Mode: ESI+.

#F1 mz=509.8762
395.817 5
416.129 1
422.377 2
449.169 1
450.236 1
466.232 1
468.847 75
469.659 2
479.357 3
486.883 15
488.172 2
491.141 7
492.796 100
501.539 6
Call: Reads as inorganic or metal-containing ion. This scan alone may not settle the call. Observed at 349 s.

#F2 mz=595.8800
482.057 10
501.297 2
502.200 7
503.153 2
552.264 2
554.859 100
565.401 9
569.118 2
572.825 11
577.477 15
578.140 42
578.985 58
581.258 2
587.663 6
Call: Reads as inorganic or metal-containing ion. This scan alone may not settle the call. Observed at 350 s.

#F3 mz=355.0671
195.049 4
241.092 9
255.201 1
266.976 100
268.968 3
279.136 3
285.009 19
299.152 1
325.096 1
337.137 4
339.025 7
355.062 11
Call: Reads as siloxane background ion. This scan alone may not settle the call. Observed at 352 s.

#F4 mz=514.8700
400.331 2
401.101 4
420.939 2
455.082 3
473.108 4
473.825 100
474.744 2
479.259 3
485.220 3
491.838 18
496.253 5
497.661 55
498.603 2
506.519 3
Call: Reads as inorganic or metal-containing ion. This scan alone may not settle the call. Observed at 355 s.

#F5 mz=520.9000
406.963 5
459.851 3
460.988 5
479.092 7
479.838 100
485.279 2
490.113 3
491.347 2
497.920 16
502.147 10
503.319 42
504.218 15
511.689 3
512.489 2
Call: Reads as inorganic or metal-containing ion. This scan alone may not settle the call. Observed at 357 s.

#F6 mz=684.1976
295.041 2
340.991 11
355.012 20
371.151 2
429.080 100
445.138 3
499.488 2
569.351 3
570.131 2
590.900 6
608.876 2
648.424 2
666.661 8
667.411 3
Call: Reads as siloxane background ion. This scan alone may not settle the call. Observed at 361 s.

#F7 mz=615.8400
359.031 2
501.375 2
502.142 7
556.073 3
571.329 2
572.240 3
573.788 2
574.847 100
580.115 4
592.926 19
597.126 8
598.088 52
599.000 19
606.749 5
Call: Reads as inorganic or metal-containing ion. This scan alone may not settle the call. Observed at 364 s.

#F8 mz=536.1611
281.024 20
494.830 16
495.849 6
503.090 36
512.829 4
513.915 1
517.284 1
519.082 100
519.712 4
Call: Reads as siloxane background ion. This scan alone may not settle the call. Observed at 371 s.

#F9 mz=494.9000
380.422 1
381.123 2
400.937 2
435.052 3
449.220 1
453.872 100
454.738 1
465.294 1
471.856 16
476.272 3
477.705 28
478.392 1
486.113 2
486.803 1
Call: Reads as inorganic or metal-containing ion. Observed at 382 s.

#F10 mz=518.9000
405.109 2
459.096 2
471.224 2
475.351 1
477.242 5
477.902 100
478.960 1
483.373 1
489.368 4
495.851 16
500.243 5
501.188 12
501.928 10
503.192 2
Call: Reads as inorganic or metal-containing ion. This scan alone may not settle the call. Observed at 385 s.

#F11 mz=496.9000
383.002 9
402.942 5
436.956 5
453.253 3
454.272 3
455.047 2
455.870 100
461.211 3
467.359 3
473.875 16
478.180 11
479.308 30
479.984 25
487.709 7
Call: Reads as inorganic or metal-containing ion. This scan alone may not settle the call. Observed at 388 s.

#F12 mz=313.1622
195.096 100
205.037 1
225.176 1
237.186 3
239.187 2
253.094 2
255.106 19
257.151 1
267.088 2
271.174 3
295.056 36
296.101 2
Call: Tentative composition C16H25O6+. This scan alone may not settle the call. Much of the strong signal is not assigned to this ion. Observed at 392 s.

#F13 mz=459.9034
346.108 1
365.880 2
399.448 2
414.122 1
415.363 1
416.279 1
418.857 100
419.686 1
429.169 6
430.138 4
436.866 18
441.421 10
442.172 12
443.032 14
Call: Reads as inorganic or metal-containing ion. This scan alone may not settle the call. Observed at 395 s.

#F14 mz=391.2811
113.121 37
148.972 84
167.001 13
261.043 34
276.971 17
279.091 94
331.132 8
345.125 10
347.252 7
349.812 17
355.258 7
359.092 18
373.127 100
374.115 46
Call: Tentative composition C24H39O4+. This scan alone may not settle the call. Much of the strong signal is not assigned to this ion. Observed at 404 s.

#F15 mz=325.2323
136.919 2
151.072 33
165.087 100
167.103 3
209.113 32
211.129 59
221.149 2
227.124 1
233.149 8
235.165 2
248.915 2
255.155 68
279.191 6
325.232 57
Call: Formula candidates: C17H34NaO4+ 0.19. Observed at 410 s.

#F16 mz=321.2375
106.085 2
121.028 2
146.980 1
151.071 4 C7H12NaO2+
221.149 8 C12H22NaO2+
227.068 1
233.149 2
251.160 73 C13H24NaO3+
291.227 1
302.267 3
303.270 1
321.237 100 precursor
Call: Tentative composition C18H34NaO3+. This scan alone may not settle the call. Observed at 412 s.

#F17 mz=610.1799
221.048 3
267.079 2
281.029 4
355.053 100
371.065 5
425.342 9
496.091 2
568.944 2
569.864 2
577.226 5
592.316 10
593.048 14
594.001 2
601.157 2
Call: Reads as siloxane background ion. This scan alone may not settle the call. Observed at 418 s.

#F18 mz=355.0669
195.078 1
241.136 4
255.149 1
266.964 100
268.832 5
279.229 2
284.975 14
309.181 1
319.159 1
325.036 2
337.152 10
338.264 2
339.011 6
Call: Reads as siloxane background ion. This scan alone may not settle the call. Observed at 421 s.

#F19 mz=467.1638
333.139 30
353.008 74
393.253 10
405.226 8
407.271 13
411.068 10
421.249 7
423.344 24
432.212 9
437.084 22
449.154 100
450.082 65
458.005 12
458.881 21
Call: Tentative composition C24H28NaO8+. Observed at 426 s.

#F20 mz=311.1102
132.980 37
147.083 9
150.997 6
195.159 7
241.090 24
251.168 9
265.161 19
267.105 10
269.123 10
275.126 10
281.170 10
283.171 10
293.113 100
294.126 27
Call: Tentative composition C16H15N4O3+. This scan alone may not settle the call. Much of the strong signal is not assigned to this ion. Observed at 427 s.

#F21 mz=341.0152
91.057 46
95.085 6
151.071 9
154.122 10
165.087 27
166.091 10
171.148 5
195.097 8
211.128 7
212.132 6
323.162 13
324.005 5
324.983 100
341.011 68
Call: Low-mass fragments fit 95.085 C7H11+. Observed at 432 s.

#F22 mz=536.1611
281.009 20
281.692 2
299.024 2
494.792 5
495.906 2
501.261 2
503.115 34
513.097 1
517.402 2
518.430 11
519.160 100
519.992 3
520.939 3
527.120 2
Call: Reads as siloxane background ion. This scan alone may not settle the call. Observed at 440 s.

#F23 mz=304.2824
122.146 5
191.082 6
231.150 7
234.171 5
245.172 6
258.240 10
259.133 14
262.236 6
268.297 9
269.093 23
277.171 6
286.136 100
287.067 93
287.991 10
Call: Tentative composition C17H38NO3+. Much of the strong signal is not assigned to this ion. Observed at 444 s.

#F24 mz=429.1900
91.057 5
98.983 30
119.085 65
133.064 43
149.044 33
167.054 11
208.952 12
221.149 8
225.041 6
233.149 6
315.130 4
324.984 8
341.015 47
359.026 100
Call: Reads as metal adduct ion. Observed at 453 s.

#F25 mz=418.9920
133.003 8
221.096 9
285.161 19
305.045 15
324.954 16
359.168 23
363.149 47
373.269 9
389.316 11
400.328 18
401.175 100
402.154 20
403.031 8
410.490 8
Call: Reads as inorganic or metal-containing ion. This scan alone may not settle the call. Observed at 465 s.

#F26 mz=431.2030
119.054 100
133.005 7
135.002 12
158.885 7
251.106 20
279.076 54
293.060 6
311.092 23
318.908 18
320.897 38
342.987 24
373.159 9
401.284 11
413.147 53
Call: Tentative composition C24H31O7+. This scan alone may not settle the call. Much of the strong signal is not assigned to this ion. Observed at 471 s.

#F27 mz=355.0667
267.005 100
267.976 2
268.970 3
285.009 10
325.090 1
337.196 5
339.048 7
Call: Reads as siloxane background ion. This scan alone may not settle the call. Observed at 489 s.

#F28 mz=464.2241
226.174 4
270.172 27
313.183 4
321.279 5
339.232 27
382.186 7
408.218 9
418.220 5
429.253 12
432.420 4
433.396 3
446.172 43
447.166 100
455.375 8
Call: Tentative composition C24H34NO8+. This scan alone may not settle the call. Much of the strong signal is not assigned to this ion. Observed at 499 s.

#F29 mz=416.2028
119.040 6
120.104 3
221.167 2
249.114 14 C17H15NO+•
295.094 1
296.110 2
346.082 4
381.175 1
388.173 2
397.253 1
398.265 12
399.176 100 C23H27O6+
399.910 2
Call: Tentative composition C23H30NO6+. Observed at 513 s.

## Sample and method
Organism or sample type: Homo sapiens
MS platform: LTQ Orbitrap Velos
Study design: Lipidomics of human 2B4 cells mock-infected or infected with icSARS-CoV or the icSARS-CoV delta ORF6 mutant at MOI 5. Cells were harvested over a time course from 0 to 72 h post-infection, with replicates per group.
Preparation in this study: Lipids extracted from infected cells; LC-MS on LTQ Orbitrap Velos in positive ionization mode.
Material: cells
Strain: 2B4
Time: 24 h post-infection
Dose: MOI 5
Method: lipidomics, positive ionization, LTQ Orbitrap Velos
Treatment: mock infection
Dataset: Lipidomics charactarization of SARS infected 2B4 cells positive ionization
Keywords: proteomics
